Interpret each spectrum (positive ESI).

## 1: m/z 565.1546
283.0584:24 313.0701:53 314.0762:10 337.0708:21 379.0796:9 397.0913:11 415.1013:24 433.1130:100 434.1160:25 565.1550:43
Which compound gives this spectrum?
Tentatively O=c1cc(-c2ccc(O)cc2)oc2c(C3OC(CO)C(O)C(O)C3OC3OC(CO)C(O)C3O)c(O)cc(O)c12 or a related isomer (C26H28O14, [M+H]+). Estimated probability 0.52. RT = 2.3 min.
Possible structures for C26H28O14 [M+H]+ (probability): Isovitexin 2''-O-arabinoside, O=c1cc(-c2ccc(O)cc2)oc2cc(O)c(C3OC(CO)C(O)C(O)C3OC3OCC(O)C(O)C3O)c(O)c12 (0.10) | O=c1cc(-c2ccc(O)cc2)oc2c(C3OC(CO)C(O)C(O)C3OC3OCC(O)C(O)C3O)c(O)cc(O)c12 (0.06) | O=c1cc(-c2ccc(O)cc2)oc2c(C3OC(CO)C(O)C(O)C3OC3OC(CO)C(O)C3O)c(O)cc(O)c12 (0.04) | not listed (0.80)
Peaks: 565.1550 C26H29O14+ precursor | 433.1130 C21H21O10+ | 415.1013 C21H19O9+ | 397.0913 C21H17O8+ | 337.0708 C19H13O6+ | 313.0701 C17H13O6+ | 283.0584 C16H11O5+

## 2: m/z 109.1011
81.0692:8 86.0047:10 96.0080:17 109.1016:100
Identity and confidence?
Tentative composition C8H13+. A better scan would help confirm this. RT = 2.3 min

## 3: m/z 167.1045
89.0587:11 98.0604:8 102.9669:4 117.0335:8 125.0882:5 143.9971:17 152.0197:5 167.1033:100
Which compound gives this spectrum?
Composition C8H16NaO2+; not identified further. This ion alone may not settle the call. RT = 2.3 min

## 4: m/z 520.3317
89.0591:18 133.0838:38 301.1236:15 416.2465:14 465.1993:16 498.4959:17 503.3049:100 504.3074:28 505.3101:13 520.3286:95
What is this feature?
Tentative composition C22H50NO12+. A better scan would help confirm this. RT = 2.3 min

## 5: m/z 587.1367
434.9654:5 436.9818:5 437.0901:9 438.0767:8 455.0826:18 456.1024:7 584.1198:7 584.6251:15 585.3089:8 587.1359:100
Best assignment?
Tentative composition C26H28NaO14+. Estimated probability 0.62. RT = 2.3 min.
Peaks: 587.1359 C26H28NaO14+ precursor | 455.0826 C19H19O13+

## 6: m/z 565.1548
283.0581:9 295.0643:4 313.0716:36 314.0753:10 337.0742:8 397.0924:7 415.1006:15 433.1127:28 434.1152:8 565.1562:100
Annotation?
Tentatively O=c1cc(-c2ccc(O)cc2)oc2c(C3OC(CO)C(O)C(O)C3OC3OC(CO)C(O)C3O)c(O)cc(O)c12 or a related isomer (C26H28O14, [M+H]+). Likely class: Flavonoids. Estimated probability 0.52. RT = 2.3 min.
Possible structures for C26H28O14 [M+H]+ (probability): Isovitexin 2''-O-arabinoside, O=c1cc(-c2ccc(O)cc2)oc2cc(O)c(C3OC(CO)C(O)C(O)C3OC3OCC(O)C(O)C3O)c(O)c12 (0.10) | O=c1cc(-c2ccc(O)cc2)oc2c(C3OC(CO)C(O)C(O)C3OC3OCC(O)C(O)C3O)c(O)cc(O)c12 (0.06) | O=c1cc(-c2ccc(O)cc2)oc2c(C3OC(CO)C(O)C(O)C3OC3OC(CO)C(O)C3O)c(O)cc(O)c12 (0.04) | not listed (0.80)
Peaks: 565.1562 C26H29O14+ precursor | 433.1127 C21H21O10+ | 415.1006 C21H19O9+ | 337.0742 C12H17O11+ | 313.0716 C17H13O6+ | 295.0643 C10H15O10+ | 283.0581 C16H11O5+

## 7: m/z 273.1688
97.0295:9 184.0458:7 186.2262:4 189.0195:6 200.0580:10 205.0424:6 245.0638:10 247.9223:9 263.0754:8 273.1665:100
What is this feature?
Tentative composition C12H26NaO5+. This ion alone may not settle the call. RT = 2.4 min

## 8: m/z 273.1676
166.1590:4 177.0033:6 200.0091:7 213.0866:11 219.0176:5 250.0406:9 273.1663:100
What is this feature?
Composition C12H26NaO5+; not identified further. This ion alone may not settle the call. RT = 2.4 min

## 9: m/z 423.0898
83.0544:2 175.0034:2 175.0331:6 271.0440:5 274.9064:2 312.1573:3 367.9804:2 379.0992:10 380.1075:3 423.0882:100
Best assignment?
Tentative composition C17H20NaO11+. RT = 2.5 min

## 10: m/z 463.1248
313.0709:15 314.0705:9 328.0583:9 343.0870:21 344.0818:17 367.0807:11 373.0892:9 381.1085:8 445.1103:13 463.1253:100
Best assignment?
Composition C22H23O11+; not identified further. A better scan would help confirm this. RT = 2.5 min

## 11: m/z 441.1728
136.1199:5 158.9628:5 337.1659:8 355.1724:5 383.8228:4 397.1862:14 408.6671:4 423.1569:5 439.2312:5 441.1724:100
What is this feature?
Tentative composition C19H30NaO10+. A better scan would help confirm this. RT = 2.6 min

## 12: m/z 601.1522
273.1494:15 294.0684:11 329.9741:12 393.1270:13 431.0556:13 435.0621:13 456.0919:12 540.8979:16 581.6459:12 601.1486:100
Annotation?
Tentative composition C27H30NaO14+. Estimated probability 0.60. RT = 2.7 min.
Peaks: 601.1486 C27H30NaO14+ precursor | 393.1270 C21H22NaO6+ | 273.1494 C17H21O3+

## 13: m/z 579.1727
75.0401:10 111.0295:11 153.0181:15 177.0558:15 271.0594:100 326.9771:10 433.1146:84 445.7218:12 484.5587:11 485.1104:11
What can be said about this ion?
Tentative composition C27H31O14+. Estimated probability 0.83. RT = 2.7 min.
Peaks: 485.1104 C24H21O11+ (loss of C3H10O3) | 433.1146 C21H21O10+ | 271.0594 C15H11O5+ | 153.0181 C7H5O4+ | 111.0295 C2H7O5+

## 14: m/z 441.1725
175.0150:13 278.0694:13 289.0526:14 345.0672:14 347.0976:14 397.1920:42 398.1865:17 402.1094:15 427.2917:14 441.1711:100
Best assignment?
Tentative composition C19H30NaO10+. A better scan would help confirm this. Much of the strong signal is not assigned to this ion. RT = 2.7 min

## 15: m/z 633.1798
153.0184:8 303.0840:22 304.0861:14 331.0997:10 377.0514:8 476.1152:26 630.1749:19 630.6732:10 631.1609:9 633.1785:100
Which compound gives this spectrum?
Likely COc1cc(C2CC(=O)c3c(O)cc(OC4OC(CO)C(O)C(O)C4OC4OC(C)C(O)C(O)C4O)cc3O2)ccc1O or a close isomer (C28H34O15, [M+Na]+). Estimated probability 0.80. RT = 2.8 min.
Possible structures for C28H34O15 [M+Na]+ (probability): Hesperidin, COc1ccc(C2CC(=O)c3c(O)cc(OC4OC(COC5OC(C)C(O)C(O)C5O)C(O)C(O)C4O)cc3O2)cc1O (0.30) | Neohesperidin, COc1ccc(C2CC(=O)c3c(O)cc(OC4OC(CO)C(O)C(O)C4OC4OC(C)C(O)C(O)C4O)cc3O2)cc1O (0.09) | Clematin, COc1cc(C2CC(=O)c3c(O)cc(OC4OC(COC5OC(C)C(O)C(O)C5O)C(O)C(O)C4O)cc3O2)ccc1O (0.07) | COc1cc(C2CC(=O)c3c(O)cc(OC4OC(CO)C(O)C(O)C4OC4OC(C)C(O)C(O)C4O)cc3O2)ccc1O (0.05) | COc1ccc(C=CC(=O)c2c(O)cc(OC3OC(CO)C(O)C(O)C3OC3OC(C)C(O)C(O)C3O)cc2O)cc1O (0.04) | not listed (0.45)
Peaks: 633.1785 C28H34NaO15+ precursor | 153.0184 C7H5O4+

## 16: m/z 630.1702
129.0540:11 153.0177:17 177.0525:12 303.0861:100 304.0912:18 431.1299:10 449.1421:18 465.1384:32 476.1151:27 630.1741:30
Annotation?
Tentative formulas, best first: C26H32NO17+, score 0.09. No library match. RT = 2.8 min

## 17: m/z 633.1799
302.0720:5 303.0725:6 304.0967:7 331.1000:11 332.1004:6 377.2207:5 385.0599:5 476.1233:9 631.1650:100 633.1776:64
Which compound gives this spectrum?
Composition C28H34NaO15+; not identified further. A better scan would help confirm this. RT = 2.8 min

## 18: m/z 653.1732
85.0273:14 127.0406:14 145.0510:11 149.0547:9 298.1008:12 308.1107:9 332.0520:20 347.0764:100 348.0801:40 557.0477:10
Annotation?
Tentative composition C29H33O17+. Estimated probability 0.84. RT = 3.0 min.
Peaks: 347.0764 C17H15O8+ | 85.0273 C4H5O2+

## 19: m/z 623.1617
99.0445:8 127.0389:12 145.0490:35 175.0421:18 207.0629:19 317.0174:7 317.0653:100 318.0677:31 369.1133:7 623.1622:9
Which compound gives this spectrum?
C28H31O16+; most likely C28H30O16 as [M+H]+. No structure assigned. Estimated probability 0.79. RT = 3.0 min.
Possible structures for C28H30O16 [M+H]+ (probability): COc1cc(-c2oc3cc(O)cc(O)c3c(=O)c2OC2OC(COC(=O)CC(C)(O)CC(=O)O)C(O)C(O)C2O)ccc1O (0.18) | COc1cc(O)c2c(=O)c(OC3OC(COC(=O)CC(C)(O)CC(=O)O)C(O)C(O)C3O)c(-c3ccc(O)c(O)c3)oc2c1 (0.04) | not listed (0.78)
Peaks: 623.1622 C28H31O16+ precursor | 369.1133 C17H21O9+ | 317.0653 C16H13O7+ | 207.0629 C11H11O4+ | 145.0490 C6H9O4+ | 127.0389 C6H7O3+ | 99.0445 C5H7O2+

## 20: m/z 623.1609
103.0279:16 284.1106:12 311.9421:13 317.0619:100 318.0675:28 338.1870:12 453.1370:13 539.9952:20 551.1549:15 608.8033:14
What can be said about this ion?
Tentative composition C28H31O16+. Estimated probability 0.83. RT = 3.0 min.
Peaks: 453.1370 C21H25O11+ | 317.0619 C16H13O7+

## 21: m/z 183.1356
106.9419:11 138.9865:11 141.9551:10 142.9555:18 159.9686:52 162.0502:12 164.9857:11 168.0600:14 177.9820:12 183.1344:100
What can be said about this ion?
Tentative composition C9H20NaO2+. This ion alone may not settle the call. Much of the strong signal is not assigned to this ion. RT = 3.3 min

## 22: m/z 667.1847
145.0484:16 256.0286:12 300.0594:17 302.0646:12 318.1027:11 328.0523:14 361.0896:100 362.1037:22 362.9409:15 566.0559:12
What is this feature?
Tentative composition C30H35O17+. Estimated probability 0.84. RT = 3.6 min.
Possible structures for C30H34O17 [M+H]+ (probability): Sudachiin B, COc1cc(-c2cc(=O)c3c(O)c(OC)c(O)c(OC)c3o2)ccc1OC1OC(COC(=O)CC(C)(O)COC=O)C(O)C(O)C1O (0.10) | Sudachiin C, COc1cc(-c2cc(=O)c3c(O)c(OC)c(OC4OC(COC(=O)CC(C)(O)COC=O)C(O)C(O)C4O)c(OC)c3o2)ccc1O (0.09) | not listed (0.81)
Peaks: 361.0896 C18H17O8+ | 145.0484 C6H9O4+

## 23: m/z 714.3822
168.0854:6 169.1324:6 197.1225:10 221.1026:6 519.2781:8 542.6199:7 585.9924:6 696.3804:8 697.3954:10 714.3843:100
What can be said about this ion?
C35H52N7O9+; most likely C35H51N7O9 as [M+H]+. No structure assigned. A better scan would help confirm this. Estimated probability 0.92. RT = 3.6 min.
Possible structures for C35H51N7O9 [M+H]+ (probability): CC(C)C1NC(=O)C2CCCN2C(=O)C(C(C)C)NC(=O)C2CCCN2C(=O)C(C(C)O)NC(=O)CNC(=O)C(Cc2ccc(O)cc2)NC1=O (in silico) (0.19) | not listed (0.81)
Peaks: 714.3843 C35H52N7O9+ precursor | 169.1324 C9H17N2O+ | 168.0854 C5H14NO5+

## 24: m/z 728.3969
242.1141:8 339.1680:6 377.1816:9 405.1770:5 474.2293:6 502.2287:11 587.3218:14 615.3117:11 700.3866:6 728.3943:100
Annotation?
Tentative composition C36H54N7O9+. Estimated probability 0.64. RT = 3.9 min.
Possible structures for C36H53N7O9 [M+H]+ (probability): CC(C)CC1NC(=O)C(Cc2ccc(O)cc2)NC(=O)CNC(=O)C(CO)NC(=O)C2CCCN2C(=O)C2CCCN2C(=O)C(CC(C)C)NC1=O (0.25) | Citrusin III, CC(C)CC1NC(=O)C2CCCN2C(=O)C(CO)NC(=O)CNC(=O)C(Cc2ccc(O)cc2)NC(=O)C2CCCN2C(=O)C(CC(C)C)NC1=O (0.12) | not listed (0.63)
Peaks: 728.3943 C36H54N7O9+ precursor | 502.2287 C24H32N5O7+

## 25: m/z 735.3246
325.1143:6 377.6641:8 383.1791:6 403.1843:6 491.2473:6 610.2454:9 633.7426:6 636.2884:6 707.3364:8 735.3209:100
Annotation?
Tentatively Citrusin II, CC1NC(=O)C2CCCN2C(=O)CNC(=O)CNC(=O)C(Cc2c[nH]c3ccccc23)NC(=O)C(Cc2ccccc2)NC(=O)C2CCCN2C1=O or a related isomer (C37H44N8O7, [M+Na]+). A better scan would help confirm this. Estimated probability 0.51. RT = 3.9 min

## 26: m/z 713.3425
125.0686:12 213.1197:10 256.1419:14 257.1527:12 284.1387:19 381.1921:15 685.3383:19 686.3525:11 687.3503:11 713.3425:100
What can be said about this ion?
C37H45N8O7+; most likely C37H44N8O7 as [M+H]+. No structure assigned. Likely class: Carboxylic acids and derivatives. A better scan would help confirm this. Estimated probability 0.93. RT = 3.9 min.
Possible structures for C37H44N8O7 [M+H]+ (probability): CC1NC(=O)CNC(=O)CNC(=O)C(Cc2ccccc2)NC(=O)C(Cc2c[nH]c3ccccc23)NC(=O)C2CCCN2C(=O)C2CCCN2C1=O (in silico) (0.19) | not listed (0.81)
Peaks: 713.3425 C37H45N8O7+ precursor | 685.3383 C36H45N8O6+ (loss of CO) | 284.1387 C16H18N3O2+ | 257.1527 C17H21O2+

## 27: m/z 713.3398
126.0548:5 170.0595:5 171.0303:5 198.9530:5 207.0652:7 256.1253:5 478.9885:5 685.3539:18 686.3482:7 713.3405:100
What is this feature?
C37H45N8O7+; most likely C37H44N8O7 as [M+H]+. No structure assigned. Likely class: Carboxylic acids and derivatives. A better scan would help confirm this. Estimated probability 0.93. RT = 3.9 min.
Possible structures for C37H44N8O7 [M+H]+ (probability): CC1NC(=O)CNC(=O)CNC(=O)C(Cc2ccccc2)NC(=O)C(Cc2c[nH]c3ccccc23)NC(=O)C2CCCN2C(=O)C2CCCN2C1=O (in silico) (0.19) | not listed (0.81)
Peaks: 713.3405 C37H45N8O7+ precursor | 256.1253 C6H18N5O6+ | 170.0595 C11H8NO+ | 126.0548 C6H8NO2+

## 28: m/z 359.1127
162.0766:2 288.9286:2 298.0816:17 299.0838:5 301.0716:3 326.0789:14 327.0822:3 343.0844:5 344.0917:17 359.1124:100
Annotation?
C19H19O7+; most likely C19H18O7 as [M+H]+. No structure assigned. RT = 4.0 min

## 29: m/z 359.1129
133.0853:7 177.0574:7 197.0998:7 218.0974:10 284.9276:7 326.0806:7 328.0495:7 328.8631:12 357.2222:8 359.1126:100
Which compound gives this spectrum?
Composition C19H19O7+; not identified further. A better scan would help confirm this. RT = 4.1 min

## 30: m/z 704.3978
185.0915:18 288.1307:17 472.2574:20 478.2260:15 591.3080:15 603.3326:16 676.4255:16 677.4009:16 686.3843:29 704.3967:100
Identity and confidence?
C34H54N7O9+; most likely C34H53N7O9 as [M+H]+. No structure assigned. A better scan would help confirm this. Estimated probability 0.83. RT = 4.5 min.
Peaks: 704.3967 C34H54N7O9+ precursor | 686.3843 C34H52N7O8+ (loss of H2O) | 591.3080 C28H43N6O8+ | 472.2574 C24H34N5O5+ | 185.0915 C8H13N2O3+

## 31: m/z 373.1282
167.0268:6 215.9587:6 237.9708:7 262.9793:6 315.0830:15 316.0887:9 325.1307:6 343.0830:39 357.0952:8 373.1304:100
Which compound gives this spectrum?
Tentative composition C20H21O7+. RT = 4.5 min

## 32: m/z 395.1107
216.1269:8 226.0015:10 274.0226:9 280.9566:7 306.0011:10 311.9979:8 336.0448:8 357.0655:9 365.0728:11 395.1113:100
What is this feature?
Composition C20H20NaO7+; not identified further. A better scan would help confirm this. RT = 4.5 min

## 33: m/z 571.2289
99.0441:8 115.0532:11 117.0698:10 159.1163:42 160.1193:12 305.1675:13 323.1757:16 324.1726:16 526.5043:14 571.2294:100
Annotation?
By mass alone: 159.1163 C12H15+, 117.0698 C9H9+. No formula scored well. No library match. RT = 4.6 min

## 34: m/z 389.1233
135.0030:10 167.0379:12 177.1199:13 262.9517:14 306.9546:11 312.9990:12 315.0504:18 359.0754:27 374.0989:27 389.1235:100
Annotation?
Composition C20H21O8+; not identified further. A better scan would help confirm this. RT = 4.6 min

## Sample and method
Sample origin: Citrus sinensis
Instrument: maXis 4G
Extract: ethanol (100%)
Material: leaf
Dataset: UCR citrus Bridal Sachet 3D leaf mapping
Tags: citrus, orange, HLB, greening, leaf
